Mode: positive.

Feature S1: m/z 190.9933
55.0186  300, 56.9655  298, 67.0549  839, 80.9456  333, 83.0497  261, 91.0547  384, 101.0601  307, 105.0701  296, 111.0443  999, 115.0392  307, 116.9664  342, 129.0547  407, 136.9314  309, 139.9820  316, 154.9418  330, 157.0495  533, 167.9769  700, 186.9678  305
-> Reads as inorganic or metal-containing ion. A better scan would help confirm this. Eluted at 1.6 min.

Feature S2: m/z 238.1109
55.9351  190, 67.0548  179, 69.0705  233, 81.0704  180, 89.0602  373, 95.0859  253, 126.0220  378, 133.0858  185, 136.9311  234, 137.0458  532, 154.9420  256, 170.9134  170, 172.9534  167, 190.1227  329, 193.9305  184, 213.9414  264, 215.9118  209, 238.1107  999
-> Small ions: 95.0859 C7H11+, 89.0602 C4H9O2+, 81.0704 C6H9+, 69.0705 C5H9+, 67.0548 C5H7+. Possible markers: 89.0602 (polyethylene glycol unit). Eluted at 1.6 min.

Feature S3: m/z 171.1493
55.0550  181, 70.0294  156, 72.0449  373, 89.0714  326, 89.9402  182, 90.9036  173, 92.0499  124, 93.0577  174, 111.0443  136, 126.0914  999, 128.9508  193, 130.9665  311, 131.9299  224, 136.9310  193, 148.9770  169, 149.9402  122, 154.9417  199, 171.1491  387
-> Best ion formula, uncertain: C9H19N2O+. Eluted at 1.6 min.
Fragment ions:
  55.0550 C4H7+ (loss of C5H12N2O)
  70.0294 C3H4NO+ (loss of C6H15N)
  72.0449 C3H6NO+ (loss of C6H13N)
  89.0714 C3H9N2O+ (loss of C6H10)
  92.0499 C6H6N+ (loss of C3H13NO)
  93.0577 C6H7N+•
  126.0914 C7H12NO+ (loss of C2H7N)
  171.1491 precursor

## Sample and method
Species: Mus musculus
MS platform: Q Exactive
Method: C8 column, positive mode, Q Exactive
Extract: methanol-water (1:1)
Latitude and longitude as deposited: 35.19 N, 97.44 W
Material: heart slices
Dataset: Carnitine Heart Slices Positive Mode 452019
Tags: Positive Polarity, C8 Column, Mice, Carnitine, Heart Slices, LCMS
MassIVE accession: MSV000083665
